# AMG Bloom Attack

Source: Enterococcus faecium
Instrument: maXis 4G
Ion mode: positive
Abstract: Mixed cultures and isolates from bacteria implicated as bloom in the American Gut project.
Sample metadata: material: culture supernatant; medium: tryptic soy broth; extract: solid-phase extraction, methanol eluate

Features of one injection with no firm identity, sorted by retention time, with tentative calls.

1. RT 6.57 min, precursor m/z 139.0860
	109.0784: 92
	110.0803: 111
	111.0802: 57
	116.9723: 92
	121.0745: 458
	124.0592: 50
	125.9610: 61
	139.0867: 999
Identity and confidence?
Ion formula probably C7H11N2O+. This scan alone may not settle the call.

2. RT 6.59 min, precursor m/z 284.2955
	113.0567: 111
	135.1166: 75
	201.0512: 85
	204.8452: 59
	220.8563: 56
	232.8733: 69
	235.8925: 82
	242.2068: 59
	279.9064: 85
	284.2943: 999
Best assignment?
Ion formula C18H38NO+; adduct and structure open. This scan alone may not settle the call.

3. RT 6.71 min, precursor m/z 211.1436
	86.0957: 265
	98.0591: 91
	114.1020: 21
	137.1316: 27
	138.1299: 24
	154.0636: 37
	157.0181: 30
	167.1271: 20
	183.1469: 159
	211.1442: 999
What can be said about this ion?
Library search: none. Candidate ion formulas, none certain: C11H19N2O2+ (47% of fragment height). Losses from the precursor: CO to 183.1469. Low-mass fragments fit 137.1316 C10H17+, 86.0957 C5H12N+. Often a marker: 86.0957 (leucine or isoleucine immonium); isomers are possible.

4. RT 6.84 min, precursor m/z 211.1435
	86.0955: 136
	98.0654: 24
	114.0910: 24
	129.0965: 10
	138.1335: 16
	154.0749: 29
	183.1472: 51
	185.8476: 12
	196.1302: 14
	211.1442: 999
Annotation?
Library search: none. Candidate ion formulas, none certain: C11H19N2O2+ (44% of fragment height). If right, neutral C11H18N2O2, [M+H]+. Under C11H19N2O2+: fragments: 183.1472 C10H19N2O+, 114.0910 C6H12NO+, 86.0955 C5H12N+. Losses from the precursor: CO to 183.1472.

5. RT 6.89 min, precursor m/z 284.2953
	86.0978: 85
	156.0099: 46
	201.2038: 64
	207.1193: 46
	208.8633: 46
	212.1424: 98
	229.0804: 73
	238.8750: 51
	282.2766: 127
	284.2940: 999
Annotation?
Ion formula probably C18H38NO+. This scan alone may not settle the call.

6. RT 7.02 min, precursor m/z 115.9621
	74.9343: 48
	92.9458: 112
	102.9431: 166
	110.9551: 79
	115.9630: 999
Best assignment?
Reads as inorganic or metal-containing ion.

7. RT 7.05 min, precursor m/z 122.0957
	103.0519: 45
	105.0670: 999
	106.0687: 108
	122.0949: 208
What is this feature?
Ion formula probably C8H12N+. This scan alone may not settle the call.

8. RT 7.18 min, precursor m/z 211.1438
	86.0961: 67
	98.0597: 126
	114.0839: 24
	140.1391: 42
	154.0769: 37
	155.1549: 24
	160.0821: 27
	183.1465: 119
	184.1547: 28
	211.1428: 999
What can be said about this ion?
Tentatively Cyclo(proline-leucine), CC(C)CC1NC(=O)C2CCCN2C1=O or a related isomer (C11H18N2O2, [M+H]+).

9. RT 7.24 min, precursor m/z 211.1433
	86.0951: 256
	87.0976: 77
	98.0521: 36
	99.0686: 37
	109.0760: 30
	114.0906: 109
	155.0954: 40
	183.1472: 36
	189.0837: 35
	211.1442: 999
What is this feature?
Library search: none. No confident formula. Losses from the precursor: CO to 183.1472. Low-mass fragments fit 114.0906 C6H12NO+, 109.0760 C6H9N2+, 86.0951 C5H12N+. Often a marker: 86.0951 (leucine or isoleucine immonium); isomers are possible.

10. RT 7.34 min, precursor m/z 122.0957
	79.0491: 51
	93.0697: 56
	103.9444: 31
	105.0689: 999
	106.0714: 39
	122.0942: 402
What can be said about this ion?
Ion formula probably C8H12N+.
Annotated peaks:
- m/z 122.0942 C8H12N+ precursor
- m/z 105.0689 C8H9+
- m/z 93.0697 C7H9+

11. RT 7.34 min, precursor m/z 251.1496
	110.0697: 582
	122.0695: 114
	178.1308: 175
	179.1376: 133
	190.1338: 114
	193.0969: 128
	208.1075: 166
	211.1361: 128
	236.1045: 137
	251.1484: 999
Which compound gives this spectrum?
Ion formula probably C12H19N4O2+. This scan alone may not settle the call.

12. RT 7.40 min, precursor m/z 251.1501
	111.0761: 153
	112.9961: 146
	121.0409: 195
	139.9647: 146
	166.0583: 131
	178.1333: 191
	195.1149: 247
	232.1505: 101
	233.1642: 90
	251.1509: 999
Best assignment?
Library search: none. No confident formula.

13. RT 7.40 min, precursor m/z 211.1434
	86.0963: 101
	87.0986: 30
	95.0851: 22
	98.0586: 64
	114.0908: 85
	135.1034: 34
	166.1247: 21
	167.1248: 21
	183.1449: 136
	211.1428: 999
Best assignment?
Ion formula C11H19N2O2+; adduct and structure open. Class: Carboxylic acids and derivatives.
Annotated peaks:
- m/z 211.1428 C11H19N2O2+ precursor
- m/z 135.1034 C9H13N+•
- m/z 114.0908 C6H12NO+
- m/z 98.0586 C5H8NO+
- m/z 95.0851 C7H11+
- m/z 86.0963 C5H12N+

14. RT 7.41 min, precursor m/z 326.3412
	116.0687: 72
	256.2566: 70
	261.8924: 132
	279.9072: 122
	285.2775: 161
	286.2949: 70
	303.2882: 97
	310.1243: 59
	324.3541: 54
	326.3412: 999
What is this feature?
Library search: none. No confident formula.

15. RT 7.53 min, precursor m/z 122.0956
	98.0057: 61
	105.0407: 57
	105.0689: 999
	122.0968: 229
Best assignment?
Ion formula probably C8H12N+. This scan alone may not settle the call.
Annotated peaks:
- m/z 122.0968 C8H12N+ precursor
- m/z 105.0689 C8H9+

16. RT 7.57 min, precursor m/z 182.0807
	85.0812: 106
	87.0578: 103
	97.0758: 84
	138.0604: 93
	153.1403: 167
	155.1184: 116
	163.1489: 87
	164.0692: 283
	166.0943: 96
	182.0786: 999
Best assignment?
Likely formula C9H11NO3 ([M+H]+, ion C9H12NO3+).

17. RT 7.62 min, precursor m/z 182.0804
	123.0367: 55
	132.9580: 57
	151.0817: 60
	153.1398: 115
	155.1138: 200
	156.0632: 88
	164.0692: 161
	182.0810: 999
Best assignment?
Ion formula C9H12NO3+; adduct and structure open. This scan alone may not settle the call.

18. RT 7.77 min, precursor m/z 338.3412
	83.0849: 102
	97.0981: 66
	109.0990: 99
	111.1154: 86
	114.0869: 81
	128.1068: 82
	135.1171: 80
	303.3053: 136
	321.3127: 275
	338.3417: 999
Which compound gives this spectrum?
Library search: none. No confident formula. Losses from the precursor: NH3 to 321.3127. Low-mass fragments fit 128.1068 C7H14NO+, 111.1154 C8H15+, 83.0849 C6H11+.

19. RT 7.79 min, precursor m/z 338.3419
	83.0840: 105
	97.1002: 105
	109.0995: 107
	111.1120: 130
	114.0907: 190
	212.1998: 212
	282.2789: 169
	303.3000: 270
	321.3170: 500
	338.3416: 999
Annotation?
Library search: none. No confident formula. Losses from the precursor: C4H8 to 282.2789. Low-mass fragments fit 114.0907 C6H12NO+, 109.0995 C8H13+, 97.1002 C7H13+.

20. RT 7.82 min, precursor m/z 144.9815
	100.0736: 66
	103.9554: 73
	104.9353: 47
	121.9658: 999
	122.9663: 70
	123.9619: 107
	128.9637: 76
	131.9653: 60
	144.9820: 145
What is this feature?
Reads as inorganic or metal-containing ion.

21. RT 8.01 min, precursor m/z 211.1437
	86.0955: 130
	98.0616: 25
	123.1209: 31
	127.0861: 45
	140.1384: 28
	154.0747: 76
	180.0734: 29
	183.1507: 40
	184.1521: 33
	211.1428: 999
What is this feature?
Tentatively Cyclo(proline-leucine), CC(C)CC1NC(=O)C2CCCN2C1=O or a related isomer (C11H18N2O2, [M+H]+).

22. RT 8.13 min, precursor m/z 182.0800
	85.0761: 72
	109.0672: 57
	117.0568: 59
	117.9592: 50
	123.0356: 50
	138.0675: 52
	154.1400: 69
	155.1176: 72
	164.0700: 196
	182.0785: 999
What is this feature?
Ion formula C9H12NO3+; adduct and structure open. This scan alone may not settle the call.

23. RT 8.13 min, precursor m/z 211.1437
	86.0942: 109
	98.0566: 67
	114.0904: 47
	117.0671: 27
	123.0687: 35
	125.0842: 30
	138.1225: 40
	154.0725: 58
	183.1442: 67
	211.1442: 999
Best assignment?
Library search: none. No confident formula.

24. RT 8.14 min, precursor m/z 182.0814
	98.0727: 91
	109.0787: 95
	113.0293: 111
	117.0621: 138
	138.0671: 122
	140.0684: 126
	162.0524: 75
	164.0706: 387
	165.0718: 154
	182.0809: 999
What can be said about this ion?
Ion formula probably C9H12NO3+.

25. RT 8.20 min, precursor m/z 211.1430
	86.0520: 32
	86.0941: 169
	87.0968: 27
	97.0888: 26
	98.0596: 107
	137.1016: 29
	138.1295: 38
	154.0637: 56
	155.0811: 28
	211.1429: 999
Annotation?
Likely formula C11H18N2O2 ([M+H]+, ion C11H19N2O2+).

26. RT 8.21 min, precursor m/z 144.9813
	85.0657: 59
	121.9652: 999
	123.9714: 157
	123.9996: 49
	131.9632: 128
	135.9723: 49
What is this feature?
Reads as inorganic or metal-containing ion.

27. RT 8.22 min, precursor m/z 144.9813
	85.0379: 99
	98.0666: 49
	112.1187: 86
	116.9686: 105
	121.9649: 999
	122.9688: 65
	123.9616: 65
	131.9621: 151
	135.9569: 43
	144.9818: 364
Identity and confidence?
Reads as inorganic or metal-containing ion.

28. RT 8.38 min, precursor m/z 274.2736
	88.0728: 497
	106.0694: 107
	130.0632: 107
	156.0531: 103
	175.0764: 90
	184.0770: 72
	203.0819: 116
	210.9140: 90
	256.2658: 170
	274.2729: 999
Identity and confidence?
Ion formula probably C16H36NO2+.

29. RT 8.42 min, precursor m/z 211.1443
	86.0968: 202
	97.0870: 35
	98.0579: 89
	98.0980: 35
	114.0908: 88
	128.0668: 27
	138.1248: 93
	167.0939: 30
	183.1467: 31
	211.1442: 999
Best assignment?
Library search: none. No confident formula. Low-mass fragments fit 114.0908 C6H12NO+.

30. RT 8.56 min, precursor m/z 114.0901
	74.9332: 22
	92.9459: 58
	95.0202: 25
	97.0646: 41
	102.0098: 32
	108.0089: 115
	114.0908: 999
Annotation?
Ion formula probably C6H12NO+.
